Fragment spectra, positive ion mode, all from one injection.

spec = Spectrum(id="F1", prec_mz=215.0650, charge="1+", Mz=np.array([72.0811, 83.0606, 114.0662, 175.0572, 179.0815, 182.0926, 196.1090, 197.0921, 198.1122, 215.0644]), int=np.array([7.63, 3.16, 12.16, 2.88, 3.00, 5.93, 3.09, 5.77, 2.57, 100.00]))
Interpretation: By mass alone: 83.0606 C4H7N2+, 72.0811 C4H10N+. No formula scored well. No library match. Eluted at 17 s.

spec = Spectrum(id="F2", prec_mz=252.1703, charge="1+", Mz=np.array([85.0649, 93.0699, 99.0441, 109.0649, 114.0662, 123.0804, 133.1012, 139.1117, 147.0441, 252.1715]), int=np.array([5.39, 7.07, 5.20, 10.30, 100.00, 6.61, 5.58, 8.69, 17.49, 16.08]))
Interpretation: By mass alone: 133.1012 C10H13+, 93.0699 C7H9+, 85.0649 C5H9O+. Ranked ion formulas (unconfirmed): C13H22N3O2+ (score 0.19, explains 81%). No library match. Eluted at 134 s.

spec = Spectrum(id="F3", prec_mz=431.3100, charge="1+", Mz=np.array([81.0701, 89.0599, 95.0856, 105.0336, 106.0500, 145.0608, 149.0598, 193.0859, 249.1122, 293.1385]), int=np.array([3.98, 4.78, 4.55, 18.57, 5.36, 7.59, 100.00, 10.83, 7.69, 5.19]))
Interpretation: Ion C22H43N2O6+, likely [M+H]+ of C22H42N2O6; structure open. A better scan would help confirm this. Eluted at 249 s.
Candidates for C22H42N2O6 [M+H]+, with the chance of each: N-3-hydroxy-13-methyl-hexadecanoyl glycyl-serine, CC(C)CCCCCCCCCCCC(O)CC(=O)NCC(=O)NC(CO)C(=O)O (27%); other (73%)
Peaks: 193.0859: C11H13O3+; 149.0598: C9H9O2+; 145.0608: C5H9N2O3+; 106.0500: C3H8NO3+; 105.0336: C7H5O+; 95.0856: C7H11+

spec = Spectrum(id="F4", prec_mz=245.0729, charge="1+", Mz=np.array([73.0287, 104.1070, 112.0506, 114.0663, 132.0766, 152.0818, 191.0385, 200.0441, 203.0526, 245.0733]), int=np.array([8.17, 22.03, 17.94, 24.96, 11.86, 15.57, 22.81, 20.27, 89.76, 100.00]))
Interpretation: By mass alone: 73.0287 C3H5O2+. No formula scored well. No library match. Eluted at 17 s.

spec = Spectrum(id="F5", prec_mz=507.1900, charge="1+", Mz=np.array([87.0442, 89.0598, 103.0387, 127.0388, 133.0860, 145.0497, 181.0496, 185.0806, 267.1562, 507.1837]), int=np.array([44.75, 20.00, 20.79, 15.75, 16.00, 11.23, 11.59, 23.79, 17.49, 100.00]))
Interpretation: By mass alone: 103.0387 C4H7O3+, 89.0598 C4H9O2+, 87.0442 C4H7O2+. Possible markers: 89.0598 (polyethylene glycol unit). No formula scored well. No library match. Eluted at 121 s.

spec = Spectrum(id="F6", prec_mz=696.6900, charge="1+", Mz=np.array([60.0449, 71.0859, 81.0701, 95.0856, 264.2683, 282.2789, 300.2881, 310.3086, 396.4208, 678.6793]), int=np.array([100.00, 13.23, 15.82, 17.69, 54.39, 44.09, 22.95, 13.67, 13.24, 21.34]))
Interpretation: Ion C44H90NO4+, likely [M+H]+ of C44H89NO4; structure open. Likely class: Sphingolipids. Eluted at 355 s.
Peaks: 678.6793: C44H88NO3+ loss of H2O; 396.4208: C26H54NO+; 300.2881: C18H38NO2+; 282.2789: C18H36NO+; 264.2683: C18H34N+; 95.0856: C7H11+; 81.0701: C6H9+; 71.0859: C5H11+; 60.0449: C2H6NO+

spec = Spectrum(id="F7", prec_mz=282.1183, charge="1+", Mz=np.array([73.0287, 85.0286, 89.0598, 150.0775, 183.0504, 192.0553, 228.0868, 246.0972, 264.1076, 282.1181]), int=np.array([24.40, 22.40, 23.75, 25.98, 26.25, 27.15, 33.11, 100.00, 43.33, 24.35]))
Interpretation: Tentative composition C10H20NO8+. Eluted at 18 s.
Peaks: 282.1181: C10H20NO8+ (precursor); 264.1076: C10H18NO7+ loss of H2O; 246.0972: C10H16NO6+ loss of 2 H2O; 228.0868: C10H14NO5+ loss of 3 H2O; 183.0504: C5H11O7+ loss of C5H9NO; 89.0598: C4H9O2+ loss of C6H11NO6; 85.0286: C4H5O2+ loss of C6H15NO6; 73.0287: C3H5O2+

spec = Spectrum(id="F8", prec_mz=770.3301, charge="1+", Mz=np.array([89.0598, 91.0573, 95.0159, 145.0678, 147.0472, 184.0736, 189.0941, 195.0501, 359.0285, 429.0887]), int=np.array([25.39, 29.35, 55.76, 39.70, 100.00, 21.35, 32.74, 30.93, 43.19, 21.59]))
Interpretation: By mass alone: 89.0598 C4H9O2+. Possible markers: 89.0598 (polyethylene glycol unit). No formula scored well. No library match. Eluted at 335 s.

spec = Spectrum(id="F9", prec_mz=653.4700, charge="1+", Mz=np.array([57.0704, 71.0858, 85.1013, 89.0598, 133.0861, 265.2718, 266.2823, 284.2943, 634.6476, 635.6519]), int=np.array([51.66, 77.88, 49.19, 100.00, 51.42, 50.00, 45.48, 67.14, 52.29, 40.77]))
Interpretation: By mass alone: 133.0861 C6H13O3+, 89.0598 C4H9O2+, 85.1013 C6H13+, 71.0858 C5H11+, 57.0704 C4H9+. Possible markers: 133.0861 (polyethylene glycol unit), 89.0598 (polyethylene glycol unit). No formula scored well. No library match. Eluted at 340 s.

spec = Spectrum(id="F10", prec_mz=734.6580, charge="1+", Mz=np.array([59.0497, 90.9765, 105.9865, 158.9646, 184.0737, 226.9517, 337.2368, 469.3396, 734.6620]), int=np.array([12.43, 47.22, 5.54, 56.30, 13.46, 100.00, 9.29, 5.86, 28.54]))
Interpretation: The ion is C44H89NNaO5+. Another ion of the same compound would help confirm this. Much of the strong signal is not assigned to this ion. Eluted at 450 s.

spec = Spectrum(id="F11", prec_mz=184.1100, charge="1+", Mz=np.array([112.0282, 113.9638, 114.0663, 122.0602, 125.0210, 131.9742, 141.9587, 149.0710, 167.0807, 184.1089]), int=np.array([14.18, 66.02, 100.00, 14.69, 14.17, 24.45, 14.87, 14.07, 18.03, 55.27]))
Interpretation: By mass alone: 122.0602 C7H8NO+. No formula scored well. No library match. Eluted at 21 s.

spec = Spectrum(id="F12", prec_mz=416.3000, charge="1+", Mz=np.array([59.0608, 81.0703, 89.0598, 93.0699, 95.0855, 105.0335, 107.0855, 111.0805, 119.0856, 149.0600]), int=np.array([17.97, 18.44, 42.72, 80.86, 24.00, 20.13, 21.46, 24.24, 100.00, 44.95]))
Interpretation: Tentative composition C22H42NO6+. Eluted at 227 s.
Peaks: 149.0600: C9H9O2+; 119.0856: C9H11+; 111.0805: C7H11O+; 107.0855: C8H11+; 105.0335: C7H5O+; 95.0855: C7H11+; 93.0699: C7H9+; 81.0703: C6H9+

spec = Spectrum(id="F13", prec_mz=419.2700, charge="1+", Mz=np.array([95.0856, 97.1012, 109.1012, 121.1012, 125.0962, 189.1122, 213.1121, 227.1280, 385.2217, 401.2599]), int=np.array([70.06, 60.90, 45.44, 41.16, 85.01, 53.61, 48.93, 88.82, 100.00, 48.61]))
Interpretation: Neutral losses: H2O to 401.2599. By mass alone: 125.0962 C8H13O+, 121.1012 C9H13+, 109.1012 C8H13+, 97.1012 C7H13+, 95.0856 C7H11+. No formula scored well. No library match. Eluted at 190 s.

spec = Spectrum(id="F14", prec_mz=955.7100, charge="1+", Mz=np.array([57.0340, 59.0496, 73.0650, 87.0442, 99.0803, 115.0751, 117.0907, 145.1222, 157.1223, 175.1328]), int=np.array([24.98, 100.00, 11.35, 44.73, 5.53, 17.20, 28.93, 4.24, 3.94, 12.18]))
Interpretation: By mass alone: 87.0442 C4H7O2+, 73.0650 C4H9O+, 59.0496 C3H7O+, 57.0340 C3H5O+. No formula scored well. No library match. Eluted at 425 s.

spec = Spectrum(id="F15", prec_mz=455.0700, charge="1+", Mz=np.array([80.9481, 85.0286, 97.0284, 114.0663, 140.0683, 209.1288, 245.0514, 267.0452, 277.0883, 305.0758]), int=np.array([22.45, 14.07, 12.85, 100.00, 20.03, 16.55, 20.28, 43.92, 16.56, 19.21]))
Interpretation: By mass alone: 85.0286 C4H5O2+. No formula scored well. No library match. Eluted at 17 s.

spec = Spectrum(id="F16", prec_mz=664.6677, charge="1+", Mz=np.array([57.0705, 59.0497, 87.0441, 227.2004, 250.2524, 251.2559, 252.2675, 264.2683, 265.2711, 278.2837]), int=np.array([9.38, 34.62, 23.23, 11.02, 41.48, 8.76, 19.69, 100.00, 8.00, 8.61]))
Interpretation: By mass alone: 87.0441 C4H7O2+, 59.0497 C3H7O+, 57.0705 C4H9+. No formula scored well. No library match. Eluted at 385 s.

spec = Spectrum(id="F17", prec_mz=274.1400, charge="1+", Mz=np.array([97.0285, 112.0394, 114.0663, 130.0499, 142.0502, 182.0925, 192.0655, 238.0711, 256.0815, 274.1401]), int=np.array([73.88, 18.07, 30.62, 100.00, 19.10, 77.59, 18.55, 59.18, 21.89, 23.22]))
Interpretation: By mass alone: 142.0502 C6H8NO3+, 130.0499 C5H8NO3+, 112.0394 C5H6NO2+. No formula scored well. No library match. Eluted at 21 s.

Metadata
Organism: Homo sapiens
MS platform: Q Exactive
Study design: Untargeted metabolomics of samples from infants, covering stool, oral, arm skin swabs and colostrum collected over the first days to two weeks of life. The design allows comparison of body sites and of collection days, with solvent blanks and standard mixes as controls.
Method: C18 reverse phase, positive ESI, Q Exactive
Extract: ethanol-water (9:1)
Material: feces
Time: day 4
